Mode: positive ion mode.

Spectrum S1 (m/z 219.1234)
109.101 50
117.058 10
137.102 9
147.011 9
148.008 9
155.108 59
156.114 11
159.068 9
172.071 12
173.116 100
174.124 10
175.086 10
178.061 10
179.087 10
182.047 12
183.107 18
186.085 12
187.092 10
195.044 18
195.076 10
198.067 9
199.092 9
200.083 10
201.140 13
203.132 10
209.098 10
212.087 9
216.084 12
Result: Tentative composition C10H19O5+. Retention 176 s.
Peak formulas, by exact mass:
- 109.101: C8H13+ (loss of C2H6O5)
- 155.108: C9H15O2+ (loss of CH2O2 + H2O)
- 173.116: C9H17O3+ (loss of CH2O2)

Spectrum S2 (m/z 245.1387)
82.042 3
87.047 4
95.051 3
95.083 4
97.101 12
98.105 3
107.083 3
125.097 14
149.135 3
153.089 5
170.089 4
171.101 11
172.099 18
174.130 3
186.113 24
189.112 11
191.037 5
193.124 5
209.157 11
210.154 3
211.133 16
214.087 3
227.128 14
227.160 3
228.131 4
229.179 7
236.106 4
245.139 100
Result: Tentative composition C12H21O5+. A better scan would help confirm this. Retention 177 s.

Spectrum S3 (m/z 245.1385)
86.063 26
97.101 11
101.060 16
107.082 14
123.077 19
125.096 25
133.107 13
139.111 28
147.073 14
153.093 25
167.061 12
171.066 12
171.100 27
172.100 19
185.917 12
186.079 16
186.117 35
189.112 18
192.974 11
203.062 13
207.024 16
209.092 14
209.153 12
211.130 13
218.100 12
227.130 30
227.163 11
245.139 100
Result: Tentative composition C12H21O5+. Some main peaks are unassigned, so the spectrum may be mixed. Retention 179 s.

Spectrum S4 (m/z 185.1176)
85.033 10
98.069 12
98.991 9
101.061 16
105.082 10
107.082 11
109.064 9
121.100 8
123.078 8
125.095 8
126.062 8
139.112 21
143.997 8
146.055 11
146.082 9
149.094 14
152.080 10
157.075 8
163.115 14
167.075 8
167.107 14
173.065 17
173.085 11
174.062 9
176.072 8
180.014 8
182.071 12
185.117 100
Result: Ion formula C10H17O3+; adduct and structure open. Retention 179 s.

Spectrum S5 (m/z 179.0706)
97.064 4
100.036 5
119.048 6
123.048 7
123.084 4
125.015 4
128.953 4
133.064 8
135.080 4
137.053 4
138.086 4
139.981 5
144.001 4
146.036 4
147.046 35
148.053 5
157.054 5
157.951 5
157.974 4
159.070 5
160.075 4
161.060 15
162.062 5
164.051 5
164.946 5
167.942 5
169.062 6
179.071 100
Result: Ion C10H11O3+, likely [M+H]+ of C10H10O3; structure open. Retention 184 s.

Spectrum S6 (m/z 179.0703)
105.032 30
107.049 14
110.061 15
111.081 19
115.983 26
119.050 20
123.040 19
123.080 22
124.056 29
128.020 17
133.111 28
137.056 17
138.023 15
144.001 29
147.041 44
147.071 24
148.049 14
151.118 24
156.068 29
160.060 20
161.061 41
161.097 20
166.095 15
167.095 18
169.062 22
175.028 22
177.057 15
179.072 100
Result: Tentative composition C10H11O3+. Some main peaks are unassigned, so the spectrum may be mixed. Retention 187 s.

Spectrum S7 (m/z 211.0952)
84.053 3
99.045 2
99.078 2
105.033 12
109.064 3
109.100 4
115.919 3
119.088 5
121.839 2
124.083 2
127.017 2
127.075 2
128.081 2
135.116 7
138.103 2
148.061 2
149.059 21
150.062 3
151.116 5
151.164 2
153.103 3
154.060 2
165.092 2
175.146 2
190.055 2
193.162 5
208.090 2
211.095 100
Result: [M+H]+ of C11H14O4; best candidate, uncertain: 2-(2-Hydroxyethoxy)ethyl benzoate, O=C(OCCOCCO)c1ccccc1. Likely class: Benzene and substituted derivatives. A better scan would help confirm this. Retention 191 s.
Peak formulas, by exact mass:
- 99.045: C5H7O2+ (loss of C6H8O2)
- 105.033: C7H5O+ (loss of C4H10O3)
- 109.064: C7H9O+ (loss of C4H6O3)
- 127.075: C7H11O2+ (loss of C4H4O2)
- 149.059: C9H9O2+ (loss of C2H6O2)
- 165.092: C10H13O2+ (loss of CH2O2)
- 211.095: precursor
Chance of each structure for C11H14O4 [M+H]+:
- 2-(2-Hydroxyethoxy)ethyl benzoate, O=C(OCCOCCO)c1ccccc1, p=68%
- other, p=32%

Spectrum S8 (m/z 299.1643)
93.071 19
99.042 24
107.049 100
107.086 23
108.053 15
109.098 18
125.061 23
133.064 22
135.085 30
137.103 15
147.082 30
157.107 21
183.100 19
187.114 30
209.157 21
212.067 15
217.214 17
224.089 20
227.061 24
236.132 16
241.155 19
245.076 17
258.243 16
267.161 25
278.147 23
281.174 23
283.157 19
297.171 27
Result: Tentative composition C19H23O3+. May be an in-source fragment. Some main peaks are unassigned, so the spectrum may be mixed. Retention 193 s.

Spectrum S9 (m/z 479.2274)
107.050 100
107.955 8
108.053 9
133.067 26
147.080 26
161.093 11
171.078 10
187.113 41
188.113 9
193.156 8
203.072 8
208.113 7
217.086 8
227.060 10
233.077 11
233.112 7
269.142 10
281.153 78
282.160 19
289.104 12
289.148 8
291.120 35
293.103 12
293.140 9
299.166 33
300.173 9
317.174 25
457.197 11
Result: Ion C25H35O9+, likely [M+H]+ of C25H34O9; structure open. Retention 194 s.
Peak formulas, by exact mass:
- 107.050: C7H7O+
- 147.080: C10H11O+
- 187.113: C13H15O+
- 217.086: C13H13O3+
- 281.153: C19H21O2+ (loss of C6H14O7)
- 291.120: C16H19O5+ (loss of C9H16O4)
- 293.103: C15H17O6+ (loss of C10H18O3)
- 293.140: C16H21O5+ (loss of C9H14O4)
- 299.166: C19H23O3+ (loss of C6H12O6)
- 317.174: C19H25O4+ (loss of C6H10O5)
Chance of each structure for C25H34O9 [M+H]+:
- OCC1OC(OC(CCc2ccc(O)cc2)CC(O)CCc2ccc(O)cc2)C(O)C(O)C1O, p=38%
- OCC1OC(OC(CCc2ccc(O)cc2)C(O)CCCc2ccc(O)cc2)C(O)C(O)C1O, p=6%
- other, p=56%

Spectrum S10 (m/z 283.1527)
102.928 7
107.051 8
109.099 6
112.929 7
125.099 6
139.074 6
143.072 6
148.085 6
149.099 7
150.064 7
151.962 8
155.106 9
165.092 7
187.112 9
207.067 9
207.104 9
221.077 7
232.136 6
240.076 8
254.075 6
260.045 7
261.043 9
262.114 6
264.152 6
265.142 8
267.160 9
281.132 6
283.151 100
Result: Tentative composition C15H23O5+. A better scan would help confirm this. Retention 197 s.

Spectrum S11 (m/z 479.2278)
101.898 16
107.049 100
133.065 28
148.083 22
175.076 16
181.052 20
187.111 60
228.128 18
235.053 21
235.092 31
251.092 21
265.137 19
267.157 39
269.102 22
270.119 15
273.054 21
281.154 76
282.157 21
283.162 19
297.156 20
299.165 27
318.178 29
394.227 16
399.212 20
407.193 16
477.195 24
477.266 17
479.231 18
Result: Ion C25H35O9+, likely [M+H]+ of C25H34O9; structure open. Retention 197 s.

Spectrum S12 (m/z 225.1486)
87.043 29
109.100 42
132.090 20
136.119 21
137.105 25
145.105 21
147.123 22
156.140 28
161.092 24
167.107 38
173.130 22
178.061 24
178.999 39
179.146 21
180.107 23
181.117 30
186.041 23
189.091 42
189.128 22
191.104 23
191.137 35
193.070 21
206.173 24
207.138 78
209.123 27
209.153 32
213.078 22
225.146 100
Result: Precursor loses H2O to 207.138, 2 H2O to 189.128. By mass alone: 156.140 C9H18NO+, 87.043 C4H7O2+. Retention 199 s.

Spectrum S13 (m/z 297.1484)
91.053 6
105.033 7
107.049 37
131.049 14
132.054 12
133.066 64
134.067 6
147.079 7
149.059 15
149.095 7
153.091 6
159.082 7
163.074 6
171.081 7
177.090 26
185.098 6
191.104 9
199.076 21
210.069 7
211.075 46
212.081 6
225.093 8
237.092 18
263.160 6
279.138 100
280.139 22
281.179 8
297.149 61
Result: Ion C19H21O3+, likely [M+H]+ of C19H20O3; structure open. Retention 201 s.
Peak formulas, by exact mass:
- 91.053: C7H7+
- 105.033: C7H5O+ (loss of C12H16O2)
- 107.049: C7H7O+ (loss of C12H14O2)
- 131.049: C9H7O+ (loss of C10H14O2)
- 133.066: C9H9O+ (loss of C10H12O2)
- 149.059: C9H9O2+ (loss of C10H12O)
- 149.095: C10H13O+ (loss of C9H8O2)
- 153.091: C9H13O2+ (loss of C10H8O)
- 159.082: C11H11O+ (loss of C8H10O2)
- 171.081: C12H11O+ (loss of C7H10O2)
- 177.090: C11H13O2+ (loss of C8H8O)
- 185.098: C13H13O+ (loss of C6H8O2)
- 199.076: C13H11O2+ (loss of C6H10O)
- 211.075: C14H11O2+ (loss of C5H10O)
- 225.093: C15H13O2+ (loss of C4H8O)
- 237.092: C16H13O2+ (loss of C3H8O)
- 279.138: C19H19O2+ (loss of H2O)
- 297.149: precursor

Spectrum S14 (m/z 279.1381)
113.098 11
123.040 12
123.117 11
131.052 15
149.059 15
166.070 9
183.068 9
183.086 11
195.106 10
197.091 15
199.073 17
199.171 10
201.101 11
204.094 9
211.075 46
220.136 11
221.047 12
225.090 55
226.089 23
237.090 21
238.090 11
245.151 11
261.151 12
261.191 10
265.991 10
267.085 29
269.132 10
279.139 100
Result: Ion formula C19H19O2+; adduct and structure open. This ion alone may not settle the call. Retention 203 s.

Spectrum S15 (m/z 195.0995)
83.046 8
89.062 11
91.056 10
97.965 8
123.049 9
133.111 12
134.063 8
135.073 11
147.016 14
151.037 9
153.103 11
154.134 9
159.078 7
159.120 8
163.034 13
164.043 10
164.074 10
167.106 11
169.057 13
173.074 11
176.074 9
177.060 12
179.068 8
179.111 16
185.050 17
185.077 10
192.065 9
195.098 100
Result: Ion formula C9H16NaO3+; adduct and structure open. This ion alone may not settle the call. Some main peaks are unassigned, so the spectrum may be mixed. Retention 204 s.

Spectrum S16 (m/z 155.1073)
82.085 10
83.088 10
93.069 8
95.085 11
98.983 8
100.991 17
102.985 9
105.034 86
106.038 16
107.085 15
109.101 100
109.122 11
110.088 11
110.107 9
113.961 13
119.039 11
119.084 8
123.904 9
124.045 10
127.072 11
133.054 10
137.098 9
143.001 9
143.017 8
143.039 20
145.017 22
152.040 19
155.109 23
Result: Ion formula C9H15O2+; adduct and structure open. Some main peaks are unassigned, so the spectrum may be mixed. Retention 205 s.

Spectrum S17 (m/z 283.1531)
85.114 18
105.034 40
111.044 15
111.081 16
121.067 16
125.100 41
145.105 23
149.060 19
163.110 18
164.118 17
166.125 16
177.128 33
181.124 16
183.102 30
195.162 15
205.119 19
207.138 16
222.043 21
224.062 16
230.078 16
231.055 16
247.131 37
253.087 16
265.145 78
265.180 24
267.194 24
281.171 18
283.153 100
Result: Tentative composition C15H23O5+. Retention 206 s.

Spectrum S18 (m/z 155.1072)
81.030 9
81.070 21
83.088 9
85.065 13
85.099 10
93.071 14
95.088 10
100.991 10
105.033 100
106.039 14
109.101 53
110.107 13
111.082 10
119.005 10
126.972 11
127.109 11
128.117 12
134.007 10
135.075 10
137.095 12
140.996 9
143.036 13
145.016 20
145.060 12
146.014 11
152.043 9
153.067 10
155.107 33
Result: Ion formula C9H15O2+; adduct and structure open. Some main peaks are unassigned, so the spectrum may be mixed. Retention 207 s.

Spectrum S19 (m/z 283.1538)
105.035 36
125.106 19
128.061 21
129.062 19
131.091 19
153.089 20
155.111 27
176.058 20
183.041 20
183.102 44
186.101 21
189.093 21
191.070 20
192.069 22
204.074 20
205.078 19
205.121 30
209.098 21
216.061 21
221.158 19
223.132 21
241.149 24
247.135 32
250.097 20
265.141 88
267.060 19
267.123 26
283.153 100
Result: Tentative composition C15H23O5+. Retention 208 s.

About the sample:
Sample origin: Homo sapiens
MS platform: maXis (Bruker Daltonics maXis series)
Study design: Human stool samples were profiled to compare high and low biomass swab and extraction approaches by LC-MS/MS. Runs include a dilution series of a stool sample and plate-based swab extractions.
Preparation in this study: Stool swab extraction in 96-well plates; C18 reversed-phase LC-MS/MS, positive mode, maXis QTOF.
Sample metadata: material: human stool
Dataset: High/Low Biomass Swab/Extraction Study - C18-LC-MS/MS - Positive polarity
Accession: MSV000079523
